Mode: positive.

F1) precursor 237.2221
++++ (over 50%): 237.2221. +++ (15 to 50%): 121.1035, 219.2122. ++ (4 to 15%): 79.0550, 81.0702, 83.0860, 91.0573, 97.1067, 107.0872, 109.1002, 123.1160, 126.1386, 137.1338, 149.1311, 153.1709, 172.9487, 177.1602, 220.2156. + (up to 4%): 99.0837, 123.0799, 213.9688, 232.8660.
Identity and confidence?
Ion formula C16H29O+; adduct and structure open. Eluted at 607 s.

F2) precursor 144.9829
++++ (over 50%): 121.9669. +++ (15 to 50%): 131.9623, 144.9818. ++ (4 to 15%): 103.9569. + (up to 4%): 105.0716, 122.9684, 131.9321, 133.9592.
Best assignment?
Reads as inorganic or metal-containing ion. A better scan would help confirm this. Eluted at 610 s.

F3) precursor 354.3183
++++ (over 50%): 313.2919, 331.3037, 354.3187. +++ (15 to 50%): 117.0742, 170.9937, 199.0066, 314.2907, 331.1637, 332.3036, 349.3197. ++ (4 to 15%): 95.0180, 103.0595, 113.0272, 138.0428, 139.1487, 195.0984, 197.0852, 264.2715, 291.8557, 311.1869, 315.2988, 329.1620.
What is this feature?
Small ions: 139.1487 C10H19+. Eluted at 610 s.

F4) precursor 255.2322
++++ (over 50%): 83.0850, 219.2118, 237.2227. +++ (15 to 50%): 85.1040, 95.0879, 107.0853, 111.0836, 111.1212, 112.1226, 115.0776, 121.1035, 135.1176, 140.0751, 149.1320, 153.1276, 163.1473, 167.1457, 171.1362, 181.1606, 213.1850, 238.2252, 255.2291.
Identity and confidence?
Ion formula C16H31O2+; adduct and structure open. A better scan would help confirm this. Eluted at 611 s.
Fragment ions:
237.2227 C16H29O+ (H2O lost)
219.2118 C16H27+ (2 H2O lost)
213.1850 C13H25O2+ (C3H6 lost)
181.1606 C12H21O+ (C4H10O lost)
153.1276 C10H17O+
135.1176 C10H15+
107.0853 C8H11+
83.0850 C6H11+

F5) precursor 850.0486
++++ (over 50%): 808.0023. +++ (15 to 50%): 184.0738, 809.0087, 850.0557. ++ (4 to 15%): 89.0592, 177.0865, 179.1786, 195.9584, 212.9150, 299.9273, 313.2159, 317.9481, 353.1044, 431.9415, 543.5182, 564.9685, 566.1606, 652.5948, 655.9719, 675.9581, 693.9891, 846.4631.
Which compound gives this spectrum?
Neutral losses: C3H6 to 808.0023. Small ions: 89.0592 C4H9O2+. Eluted at 611 s.

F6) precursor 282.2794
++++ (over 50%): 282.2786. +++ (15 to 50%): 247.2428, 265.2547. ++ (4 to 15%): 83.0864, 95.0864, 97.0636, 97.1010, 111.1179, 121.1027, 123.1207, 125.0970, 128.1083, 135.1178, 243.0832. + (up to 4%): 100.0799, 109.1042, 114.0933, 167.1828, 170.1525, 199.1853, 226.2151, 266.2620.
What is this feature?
Tentatively the lipid FA 18:1 amide (C18H35NO, [M+H]+). Eluted at 612 s.
Fragment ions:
282.2786 precursor
265.2547 C18H33O+ (NH3 lost)
247.2428 C18H31+ (H2O + NH3 lost)
135.1178 C10H15+
128.1083 C7H14NO+
125.0970 C8H13O+
121.1027 C9H13+
114.0933 C6H12NO+
111.1179 C8H15+
97.1010 C7H13+
95.0864 C7H11+
83.0864 C6H11+

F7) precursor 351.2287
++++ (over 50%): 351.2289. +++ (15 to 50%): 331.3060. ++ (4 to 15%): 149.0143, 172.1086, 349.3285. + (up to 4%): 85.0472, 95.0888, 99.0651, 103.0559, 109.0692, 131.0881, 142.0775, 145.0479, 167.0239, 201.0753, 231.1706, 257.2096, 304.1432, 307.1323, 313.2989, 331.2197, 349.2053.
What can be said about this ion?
Ion formula C22H32NaO2+; adduct and structure open. Another ion of the same compound would help confirm this. Eluted at 612 s.

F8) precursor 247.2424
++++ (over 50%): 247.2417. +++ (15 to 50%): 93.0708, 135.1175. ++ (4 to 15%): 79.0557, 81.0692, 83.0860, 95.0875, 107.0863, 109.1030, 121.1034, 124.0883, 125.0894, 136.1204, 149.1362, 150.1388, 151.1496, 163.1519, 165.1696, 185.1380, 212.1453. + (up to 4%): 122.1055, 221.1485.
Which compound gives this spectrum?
Ion formula C18H31+; adduct and structure open. A better scan would help confirm this. Eluted at 616 s.
Fragment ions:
247.2417 precursor
151.1496 C11H19+ (C7H12 lost)
135.1175 C10H15+
109.1030 C8H13+
107.0863 C8H11+
95.0875 C7H11+
93.0708 C7H9+
83.0860 C6H11+
81.0692 C6H9+
79.0557 C6H7+

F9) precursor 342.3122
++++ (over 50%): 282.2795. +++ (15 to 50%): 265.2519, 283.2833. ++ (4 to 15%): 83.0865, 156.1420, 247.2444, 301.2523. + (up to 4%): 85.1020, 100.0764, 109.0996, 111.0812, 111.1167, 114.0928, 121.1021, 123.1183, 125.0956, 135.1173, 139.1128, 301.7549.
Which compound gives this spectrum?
Small ions: 83.0865 C6H11+. Ranked ion formulas (unconfirmed): C19H40N3O2+ 0.15. Eluted at 617 s.

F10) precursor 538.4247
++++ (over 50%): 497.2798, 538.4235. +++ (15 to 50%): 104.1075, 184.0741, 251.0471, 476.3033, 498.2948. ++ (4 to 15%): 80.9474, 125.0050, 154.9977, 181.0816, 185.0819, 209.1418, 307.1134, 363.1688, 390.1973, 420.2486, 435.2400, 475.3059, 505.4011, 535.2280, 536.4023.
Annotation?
Ion formula probably C28H61NO6P+. Eluted at 618 s.

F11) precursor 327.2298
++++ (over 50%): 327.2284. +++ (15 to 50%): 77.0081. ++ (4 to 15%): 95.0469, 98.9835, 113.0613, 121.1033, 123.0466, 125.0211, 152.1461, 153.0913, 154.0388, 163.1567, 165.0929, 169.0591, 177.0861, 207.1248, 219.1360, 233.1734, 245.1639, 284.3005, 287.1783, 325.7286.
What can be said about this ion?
Ion formula probably C20H32NaO2+. A better scan would help confirm this. Eluted at 619 s.

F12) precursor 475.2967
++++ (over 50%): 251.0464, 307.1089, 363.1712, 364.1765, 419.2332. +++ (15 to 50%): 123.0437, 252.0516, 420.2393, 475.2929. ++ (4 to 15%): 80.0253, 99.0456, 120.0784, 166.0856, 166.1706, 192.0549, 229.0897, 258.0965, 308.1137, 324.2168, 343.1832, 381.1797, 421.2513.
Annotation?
C28H44O4P+; most likely C28H43O4P as [M+H]+. No structure assigned. Class: Organic phosphoric acids and derivatives. Eluted at 621 s.
Fragment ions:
421.2513 C24H38O4P+ (C4H6 lost)
419.2332 C24H36O4P+ (C4H8 lost)
363.1712 C20H28O4P+
307.1089 C16H20O4P+
251.0464 C12H12O4P+
Ranked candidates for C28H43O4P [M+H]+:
bis(2,4-ditert-butylphenyl) hydrogen phosphate, CC(C)(C)c1ccc(OP(=O)(O)Oc2ccc(C(C)(C)C)cc2C(C)(C)C)c(C(C)(C)C)c1 0.30
bis(2,6-ditert-butylphenyl) hydrogen phosphate, CC(C)(C)c1cccc(C(C)(C)C)c1OP(=O)(O)Oc1c(C(C)(C)C)cccc1C(C)(C)C 0.07
CC(C)(C)CC(C)(C)c1ccc(OP(=O)(O)Oc2ccc(C(C)(C)CC(C)(C)C)cc2)cc1 0.04
bis(3,5-ditert-butylphenyl) hydrogen phosphate, CC(C)(C)c1cc(OP(=O)(O)Oc2cc(C(C)(C)C)cc(C(C)(C)C)c2)cc(C(C)(C)C)c1 0.03
other 0.56

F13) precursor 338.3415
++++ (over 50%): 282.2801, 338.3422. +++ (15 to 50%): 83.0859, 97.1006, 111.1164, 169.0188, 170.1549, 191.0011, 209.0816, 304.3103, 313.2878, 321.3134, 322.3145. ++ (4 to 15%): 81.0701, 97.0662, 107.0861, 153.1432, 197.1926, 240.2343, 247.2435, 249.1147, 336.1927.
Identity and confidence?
Ion formula probably C22H44NO+. Eluted at 622 s.

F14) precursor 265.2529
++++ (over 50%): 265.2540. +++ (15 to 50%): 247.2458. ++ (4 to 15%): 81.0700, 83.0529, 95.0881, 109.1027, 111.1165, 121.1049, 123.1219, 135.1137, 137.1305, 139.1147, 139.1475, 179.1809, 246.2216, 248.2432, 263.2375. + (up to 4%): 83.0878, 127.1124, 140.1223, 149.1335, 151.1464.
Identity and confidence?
Ion formula C18H33O+; adduct and structure open. Eluted at 623 s.

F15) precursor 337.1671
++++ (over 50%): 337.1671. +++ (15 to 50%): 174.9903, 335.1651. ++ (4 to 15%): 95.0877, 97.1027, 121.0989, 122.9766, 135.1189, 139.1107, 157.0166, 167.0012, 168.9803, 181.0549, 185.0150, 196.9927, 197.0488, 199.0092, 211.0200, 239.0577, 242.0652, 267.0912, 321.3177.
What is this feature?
Small ions: 135.1189 C10H15+, 97.1027 C7H13+. Eluted at 623 s.

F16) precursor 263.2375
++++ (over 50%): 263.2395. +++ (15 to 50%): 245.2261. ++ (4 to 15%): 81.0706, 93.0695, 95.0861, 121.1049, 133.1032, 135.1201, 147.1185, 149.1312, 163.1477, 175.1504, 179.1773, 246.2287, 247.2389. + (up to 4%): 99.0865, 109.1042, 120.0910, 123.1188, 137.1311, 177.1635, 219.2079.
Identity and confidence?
C18H31O+; most likely C18H32O2 as [M+H-H2O]+. No structure assigned. Class: Fatty Acyls. Eluted at 625 s.
Fragment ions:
263.2395 precursor
245.2261 C18H29+ (H2O lost)
177.1635 C13H21+ (C5H10O lost)
175.1504 C13H19+ (C5H12O lost)
163.1477 C12H19+
147.1185 C11H15+
133.1032 C10H13+
123.1188 C9H15+
95.0861 C7H11+
93.0695 C7H9+
81.0706 C6H9+

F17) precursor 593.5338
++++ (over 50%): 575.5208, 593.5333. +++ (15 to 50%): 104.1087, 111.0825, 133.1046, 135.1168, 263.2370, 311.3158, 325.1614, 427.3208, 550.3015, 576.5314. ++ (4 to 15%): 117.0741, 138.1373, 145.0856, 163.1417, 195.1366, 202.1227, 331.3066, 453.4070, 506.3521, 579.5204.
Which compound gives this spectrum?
Small ions: 111.0825 C7H11O+, 104.1087 C5H14NO+. Eluted at 628 s.

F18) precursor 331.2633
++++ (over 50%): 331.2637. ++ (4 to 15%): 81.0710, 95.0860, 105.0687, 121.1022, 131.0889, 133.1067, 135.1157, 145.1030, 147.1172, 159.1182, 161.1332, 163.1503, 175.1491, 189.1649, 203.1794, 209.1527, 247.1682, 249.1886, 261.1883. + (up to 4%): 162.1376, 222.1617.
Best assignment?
Tentatively the lipid FA 22:5 (C22H34O2, [M+H]+). Eluted at 629 s.
Fragment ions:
261.1883 C17H25O2+ (C5H10 lost)
249.1886 C16H25O2+ (C6H10 lost)
203.1794 C15H23+
189.1649 C14H21+
175.1491 C13H19+
163.1503 C12H19+
161.1332 C12H17+
159.1182 C12H15+
147.1172 C11H15+
145.1030 C11H13+
121.1022 C9H13+
95.0860 C7H11+
81.0710 C6H9+

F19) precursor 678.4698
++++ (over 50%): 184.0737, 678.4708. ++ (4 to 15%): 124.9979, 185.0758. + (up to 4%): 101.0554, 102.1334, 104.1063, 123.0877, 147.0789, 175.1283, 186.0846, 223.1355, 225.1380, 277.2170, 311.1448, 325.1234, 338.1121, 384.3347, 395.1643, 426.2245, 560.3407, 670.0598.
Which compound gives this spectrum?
C35H69NO9P+; most likely C35H68NO9P as [M+H]+. No structure assigned. Class: Glycerophospholipids. Eluted at 630 s.
Fragment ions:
678.4708 precursor
184.0737 C5H15NO4P+

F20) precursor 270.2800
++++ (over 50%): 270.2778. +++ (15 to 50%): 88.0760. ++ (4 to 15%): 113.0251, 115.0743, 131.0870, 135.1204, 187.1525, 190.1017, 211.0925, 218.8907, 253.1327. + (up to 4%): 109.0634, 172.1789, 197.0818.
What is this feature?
Small ions: 88.0760 C4H10NO+. Eluted at 632 s.

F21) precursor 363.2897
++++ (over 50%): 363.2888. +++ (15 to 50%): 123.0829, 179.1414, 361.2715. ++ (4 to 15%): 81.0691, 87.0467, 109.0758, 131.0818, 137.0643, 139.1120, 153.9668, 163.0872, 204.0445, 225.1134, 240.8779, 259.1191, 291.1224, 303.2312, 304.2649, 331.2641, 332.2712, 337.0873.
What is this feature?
Ion formula probably C23H39O3+. A better scan would help confirm this. Eluted at 634 s.

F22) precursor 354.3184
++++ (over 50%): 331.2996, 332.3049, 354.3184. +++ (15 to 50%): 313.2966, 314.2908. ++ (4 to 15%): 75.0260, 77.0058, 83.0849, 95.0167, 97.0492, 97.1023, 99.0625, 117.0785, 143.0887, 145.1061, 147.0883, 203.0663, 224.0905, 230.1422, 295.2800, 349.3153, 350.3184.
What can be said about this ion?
Small ions: 97.1023 C7H13+, 83.0849 C6H11+. Eluted at 635 s.

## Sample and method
Organism: Mus musculus
Instrument: maXis 4G
Setting: germ-free
Dose: undiluted
Material: peripheral blood plasma
Extract: methanol
Project: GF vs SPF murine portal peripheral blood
